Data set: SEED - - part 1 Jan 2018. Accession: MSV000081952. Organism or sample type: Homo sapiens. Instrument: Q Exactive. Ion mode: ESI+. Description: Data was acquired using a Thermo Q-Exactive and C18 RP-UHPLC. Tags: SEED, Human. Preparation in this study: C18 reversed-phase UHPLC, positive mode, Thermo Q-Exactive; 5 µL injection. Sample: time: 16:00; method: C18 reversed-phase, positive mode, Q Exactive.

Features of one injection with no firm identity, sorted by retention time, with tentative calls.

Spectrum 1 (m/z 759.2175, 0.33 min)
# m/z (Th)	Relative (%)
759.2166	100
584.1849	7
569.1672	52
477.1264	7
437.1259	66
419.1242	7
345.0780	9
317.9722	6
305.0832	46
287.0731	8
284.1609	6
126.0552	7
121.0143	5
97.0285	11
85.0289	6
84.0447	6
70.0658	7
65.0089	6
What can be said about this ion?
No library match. No formula scored well. Small ions: 126.0552 C6H8NO2+, 97.0285 C5H5O2+, 85.0289 C4H5O2+, 84.0447 C4H6NO+, 70.0658 C4H8N+.

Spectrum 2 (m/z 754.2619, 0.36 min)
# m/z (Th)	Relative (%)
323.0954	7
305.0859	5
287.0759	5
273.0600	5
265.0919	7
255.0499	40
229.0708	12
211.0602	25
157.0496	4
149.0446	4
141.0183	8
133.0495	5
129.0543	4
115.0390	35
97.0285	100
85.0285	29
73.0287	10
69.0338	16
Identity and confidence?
Tentatively COC1C(C(=O)O)OC(OC2C(OC3COC(OC4COC(O)C(O)C4O)C(O)C3O)OCC(OC3OCC(O)C(O)C3O)C2O)C(O)C1O or a related isomer (C27H44O23, [M+NH4]+).
Annotated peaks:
  69.0338: C4H5O+
  73.0287: C3H5O2+
  85.0285: C4H5O2+
  97.0285: C5H5O2+
  115.0390: C5H7O3+
  129.0543: C6H9O3+
  133.0495: C5H9O4+
  141.0183: C6H5O4+
  149.0446: C5H9O5+
  157.0496: C7H9O4+
  211.0602: C10H11O5+
  229.0708: C10H13O6+
  255.0499: C11H11O7+
  265.0919: C10H17O8+
  273.0600: C11H13O8+
  287.0759: C12H15O8+
  305.0859: C12H17O9+
Structure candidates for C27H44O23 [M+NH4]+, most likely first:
  COC1C(C(=O)O)OC(OC2C(OC3COC(OC4COC(O)C(O)C4O)C(O)C3O)OCC(OC3OCC(O)C(O)C3O)C2O)C(O)C1O, p=17%
  COC1C(C(=O)O)OC(O)C(OC2OCC(OC3OCC(OC4OCC(OC5OCC(O)C(O)C5O)C(O)C4O)C(O)C3O)C(O)C2O)C1O, p=3%
  COC1C(C(=O)O)OC(OC2C(OC3COC(OC4COC(OC5COC(O)C(O)C5O)C(O)C4O)C(O)C3O)OCC(O)C2O)C(O)C1O, p=3%
  other, p=77%

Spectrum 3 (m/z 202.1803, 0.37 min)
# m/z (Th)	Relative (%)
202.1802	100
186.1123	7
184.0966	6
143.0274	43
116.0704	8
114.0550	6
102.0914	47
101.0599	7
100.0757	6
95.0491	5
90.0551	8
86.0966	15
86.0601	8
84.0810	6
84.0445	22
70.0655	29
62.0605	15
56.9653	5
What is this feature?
C11H24NO2+; most likely C11H23NO2 as [M+H]+. No structure assigned.
Annotated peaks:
  62.0605: C2H8NO+
  70.0655: C4H8N+
  84.0445: C4H6NO+
  84.0810: C5H10N+
  86.0601: C4H8NO+
  86.0966: C5H12N+
  90.0551: C3H8NO2+
  95.0491: C6H7O+
  100.0757: C5H10NO+
  101.0599: C5H9O2+
  102.0914: C5H12NO+
  116.0704: C5H10NO2+ loss of C6H14
  202.1802: C11H24NO2+ (precursor)

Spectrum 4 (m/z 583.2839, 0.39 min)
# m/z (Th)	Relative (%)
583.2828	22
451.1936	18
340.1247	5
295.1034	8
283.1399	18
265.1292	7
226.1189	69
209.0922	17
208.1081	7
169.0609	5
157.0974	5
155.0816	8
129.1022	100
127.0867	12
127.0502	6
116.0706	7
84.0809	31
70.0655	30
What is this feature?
C24H39N8O9+; most likely C24H38N8O9 as [M+H]+. No structure assigned. Likely class: Polypeptides. A better scan would help confirm this.
Annotated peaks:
  70.0655: C4H8N+
  84.0809: C5H10N+
  116.0706: C5H10NO2+
  127.0502: C5H7N2O2+
  127.0867: C6H11N2O+
  129.1022: C6H13N2O+
  155.0816: C7H11N2O2+
  157.0974: C7H13N2O2+
  169.0609: C7H9N2O3+
  208.1081: C10H14N3O2+
  209.0922: C10H13N2O3+
  226.1189: C10H16N3O3+
  340.1247: C13H18N5O6+
  451.1936: C19H27N6O7+
  583.2828: C24H39N8O9+ (precursor)
Structure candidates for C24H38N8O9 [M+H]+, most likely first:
  NCC(=O)N1CCCC1C(=O)N1CCCC1C(=O)NC(CCC(N)=O)C(=O)NC(CCC(N)=O)C(=O)NCC(=O)O (in silico), p=14%
  other, p=86%

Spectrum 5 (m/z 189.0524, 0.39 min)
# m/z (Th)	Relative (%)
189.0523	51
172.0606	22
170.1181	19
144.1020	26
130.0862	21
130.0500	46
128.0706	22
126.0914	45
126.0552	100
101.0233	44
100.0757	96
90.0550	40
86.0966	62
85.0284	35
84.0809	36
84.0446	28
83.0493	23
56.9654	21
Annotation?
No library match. No formula scored well. Small ions: 130.0500 C5H8NO3+, 126.0552 C6H8NO2+, 101.0233 C4H5O3+, 100.0757 C5H10NO+, 90.0550 C3H8NO2+, 85.0284 C4H5O2+, 84.0809 C5H10N+, 84.0446 C4H6NO+, 83.0493 C5H7O+.

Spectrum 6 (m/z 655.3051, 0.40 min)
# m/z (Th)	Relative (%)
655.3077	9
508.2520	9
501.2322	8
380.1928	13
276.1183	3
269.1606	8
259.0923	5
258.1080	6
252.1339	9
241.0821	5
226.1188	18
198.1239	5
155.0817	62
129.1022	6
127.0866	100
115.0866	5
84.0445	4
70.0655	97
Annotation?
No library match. No formula scored well. Small ions: 155.0817 C7H11N2O2+, 129.1022 C6H13N2O+, 127.0866 C6H11N2O+, 115.0866 C5H11N2O+, 70.0655 C4H8N+.

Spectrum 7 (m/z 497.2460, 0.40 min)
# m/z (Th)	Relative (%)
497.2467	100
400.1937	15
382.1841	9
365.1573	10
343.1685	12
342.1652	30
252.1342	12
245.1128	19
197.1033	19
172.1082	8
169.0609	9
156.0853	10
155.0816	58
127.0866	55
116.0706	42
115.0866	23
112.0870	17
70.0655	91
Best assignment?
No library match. No formula scored well. Small ions: 172.1082 C7H14N3O2+, 169.0609 C7H9N2O3+, 155.0816 C7H11N2O2+, 127.0866 C6H11N2O+, 116.0706 C5H10NO2+, 115.0866 C5H11N2O+, 112.0870 C5H10N3+, 70.0655 C4H8N+.

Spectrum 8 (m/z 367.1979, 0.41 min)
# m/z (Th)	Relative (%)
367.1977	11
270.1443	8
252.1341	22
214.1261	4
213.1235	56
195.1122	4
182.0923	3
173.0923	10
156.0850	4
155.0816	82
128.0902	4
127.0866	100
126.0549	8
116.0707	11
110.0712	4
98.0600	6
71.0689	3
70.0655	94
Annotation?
Tentatively NCC(=O)N1CCCC1C(=O)N1CCCC1C(=O)N1CCCC1C(=O)O or a related isomer (C17H26N4O5, [M+H]+).
Annotated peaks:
  70.0655: C4H8N+
  98.0600: C5H8NO+
  110.0712: C5H8N3+
  116.0707: C5H10NO2+
  126.0549: C6H8NO2+
  127.0866: C6H11N2O+
  155.0816: C7H11N2O2+
  173.0923: C7H13N2O3+
  195.1122: C10H15N2O2+
  213.1235: C10H17N2O3+
  252.1341: C12H18N3O3+
  270.1443: C12H20N3O4+ loss of C5H7NO
  367.1977: C17H27N4O5+ (precursor)
Structure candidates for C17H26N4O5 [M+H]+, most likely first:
  NCC(=O)N1CCCC1C(=O)N1CCCC1C(=O)N1CCCC1C(=O)O, p=65%
  other, p=35%
